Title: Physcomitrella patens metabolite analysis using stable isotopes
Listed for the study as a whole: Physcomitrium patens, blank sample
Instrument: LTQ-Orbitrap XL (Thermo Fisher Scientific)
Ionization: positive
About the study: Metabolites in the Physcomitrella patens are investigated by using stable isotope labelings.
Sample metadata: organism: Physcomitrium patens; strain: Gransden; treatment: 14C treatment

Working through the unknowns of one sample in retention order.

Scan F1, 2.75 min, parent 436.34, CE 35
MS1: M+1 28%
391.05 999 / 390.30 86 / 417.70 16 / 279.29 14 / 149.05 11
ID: Ion formula probably C26H46NO4+. The call may need more than this one scan.

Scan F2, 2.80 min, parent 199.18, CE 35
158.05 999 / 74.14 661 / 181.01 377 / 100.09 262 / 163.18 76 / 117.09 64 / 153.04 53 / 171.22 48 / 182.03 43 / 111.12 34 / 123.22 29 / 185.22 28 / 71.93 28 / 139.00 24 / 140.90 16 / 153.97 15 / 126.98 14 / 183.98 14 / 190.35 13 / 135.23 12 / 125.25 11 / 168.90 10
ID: Ion formula probably C11H23N2O+. The call may need more than this one scan. The spectrum may be mixed.

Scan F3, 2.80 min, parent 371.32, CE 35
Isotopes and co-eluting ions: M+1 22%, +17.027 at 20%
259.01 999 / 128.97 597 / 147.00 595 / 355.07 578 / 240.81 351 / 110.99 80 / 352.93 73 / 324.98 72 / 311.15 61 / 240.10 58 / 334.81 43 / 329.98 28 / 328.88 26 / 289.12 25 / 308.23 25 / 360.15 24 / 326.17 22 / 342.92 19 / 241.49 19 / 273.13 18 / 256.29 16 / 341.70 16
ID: Ion formula probably C22H43O4+. The call may need more than this one scan.

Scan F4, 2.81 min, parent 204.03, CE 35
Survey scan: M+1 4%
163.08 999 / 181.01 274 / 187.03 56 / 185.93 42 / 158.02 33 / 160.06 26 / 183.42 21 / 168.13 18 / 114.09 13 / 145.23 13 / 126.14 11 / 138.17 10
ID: Likely inorganic or metal-containing ion. A better scan would help confirm this.

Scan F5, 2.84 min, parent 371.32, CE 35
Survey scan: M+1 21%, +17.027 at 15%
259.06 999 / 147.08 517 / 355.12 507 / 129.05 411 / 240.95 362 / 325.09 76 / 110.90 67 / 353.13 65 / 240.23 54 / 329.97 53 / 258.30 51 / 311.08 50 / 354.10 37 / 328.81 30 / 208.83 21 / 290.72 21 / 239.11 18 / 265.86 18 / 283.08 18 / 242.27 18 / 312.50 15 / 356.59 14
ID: Ion formula probably C22H43O4+. The call may need more than this one scan.

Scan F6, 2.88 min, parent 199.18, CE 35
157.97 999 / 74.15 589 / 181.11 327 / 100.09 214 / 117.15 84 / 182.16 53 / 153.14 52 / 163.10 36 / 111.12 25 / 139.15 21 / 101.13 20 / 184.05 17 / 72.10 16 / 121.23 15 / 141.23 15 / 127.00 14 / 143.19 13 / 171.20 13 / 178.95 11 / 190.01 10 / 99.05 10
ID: Ion formula probably C11H23N2O+. The call may need more than this one scan. The spectrum may be mixed.

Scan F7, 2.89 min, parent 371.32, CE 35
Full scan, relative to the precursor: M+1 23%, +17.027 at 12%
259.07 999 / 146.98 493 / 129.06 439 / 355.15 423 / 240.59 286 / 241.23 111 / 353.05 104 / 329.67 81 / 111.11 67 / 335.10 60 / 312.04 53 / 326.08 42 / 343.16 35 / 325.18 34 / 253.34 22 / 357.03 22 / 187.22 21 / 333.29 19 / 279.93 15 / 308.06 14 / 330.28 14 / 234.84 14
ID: Ion formula probably C22H43O4+. The call may need more than this one scan.

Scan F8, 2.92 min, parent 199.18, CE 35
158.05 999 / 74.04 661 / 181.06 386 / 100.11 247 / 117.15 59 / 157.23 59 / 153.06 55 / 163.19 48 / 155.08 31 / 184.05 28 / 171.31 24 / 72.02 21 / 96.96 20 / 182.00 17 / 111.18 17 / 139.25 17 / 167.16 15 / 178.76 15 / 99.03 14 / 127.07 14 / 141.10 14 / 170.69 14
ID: Ion formula probably C11H23N2O+. The call may need more than this one scan. The spectrum may be mixed.

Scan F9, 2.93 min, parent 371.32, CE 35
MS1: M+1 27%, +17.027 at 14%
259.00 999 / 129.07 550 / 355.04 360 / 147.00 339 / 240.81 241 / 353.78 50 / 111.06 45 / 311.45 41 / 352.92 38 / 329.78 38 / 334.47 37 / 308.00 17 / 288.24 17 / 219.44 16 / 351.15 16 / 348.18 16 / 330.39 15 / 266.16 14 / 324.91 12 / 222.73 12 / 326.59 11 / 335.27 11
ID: Ion formula probably C22H43O4+. The call may need more than this one scan.

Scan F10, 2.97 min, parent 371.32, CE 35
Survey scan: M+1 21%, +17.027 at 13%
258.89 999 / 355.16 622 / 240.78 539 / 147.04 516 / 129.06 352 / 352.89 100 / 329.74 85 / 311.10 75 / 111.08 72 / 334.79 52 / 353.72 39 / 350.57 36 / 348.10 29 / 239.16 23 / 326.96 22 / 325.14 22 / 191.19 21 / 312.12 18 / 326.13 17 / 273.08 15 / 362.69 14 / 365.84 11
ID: Ion formula probably C22H43O4+. The call may need more than this one scan.

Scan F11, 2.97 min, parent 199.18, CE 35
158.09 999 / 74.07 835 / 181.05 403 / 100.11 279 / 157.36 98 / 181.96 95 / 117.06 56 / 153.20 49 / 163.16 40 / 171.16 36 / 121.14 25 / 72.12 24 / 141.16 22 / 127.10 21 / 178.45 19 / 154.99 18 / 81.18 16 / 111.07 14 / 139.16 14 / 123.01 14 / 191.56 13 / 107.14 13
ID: Ion formula probably C11H23N2O+. The call may need more than this one scan. The spectrum may be mixed.

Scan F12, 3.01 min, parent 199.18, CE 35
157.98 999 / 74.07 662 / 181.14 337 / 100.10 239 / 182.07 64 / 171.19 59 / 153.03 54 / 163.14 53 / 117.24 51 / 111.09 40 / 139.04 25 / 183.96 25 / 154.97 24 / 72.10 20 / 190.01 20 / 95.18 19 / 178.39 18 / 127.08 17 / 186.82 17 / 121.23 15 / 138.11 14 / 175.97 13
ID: Ion formula probably C11H23N2O+. The call may need more than this one scan. The spectrum may be mixed.

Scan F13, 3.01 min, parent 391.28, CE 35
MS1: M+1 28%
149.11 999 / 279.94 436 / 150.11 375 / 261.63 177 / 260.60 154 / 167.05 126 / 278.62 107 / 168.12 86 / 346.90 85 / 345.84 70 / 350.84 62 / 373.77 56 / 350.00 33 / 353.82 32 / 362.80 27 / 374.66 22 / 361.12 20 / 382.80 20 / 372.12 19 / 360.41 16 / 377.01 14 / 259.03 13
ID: Ion formula probably C24H39O4+. The call may need more than this one scan.

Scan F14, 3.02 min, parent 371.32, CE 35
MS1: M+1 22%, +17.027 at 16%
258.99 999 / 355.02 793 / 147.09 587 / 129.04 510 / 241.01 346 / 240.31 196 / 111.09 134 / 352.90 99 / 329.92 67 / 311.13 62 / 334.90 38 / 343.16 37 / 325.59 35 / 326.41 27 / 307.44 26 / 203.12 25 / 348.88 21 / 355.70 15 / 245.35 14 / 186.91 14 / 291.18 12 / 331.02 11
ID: Ion formula probably C22H43O4+. The call may need more than this one scan.

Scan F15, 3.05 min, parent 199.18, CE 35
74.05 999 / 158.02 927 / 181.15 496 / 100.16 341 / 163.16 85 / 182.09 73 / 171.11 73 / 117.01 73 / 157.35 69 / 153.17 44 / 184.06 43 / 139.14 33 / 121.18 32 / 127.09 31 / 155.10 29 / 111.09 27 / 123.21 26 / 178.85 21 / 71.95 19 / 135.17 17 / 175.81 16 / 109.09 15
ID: Ion formula probably C11H23N2O+. The call may need more than this one scan. The spectrum may be mixed.
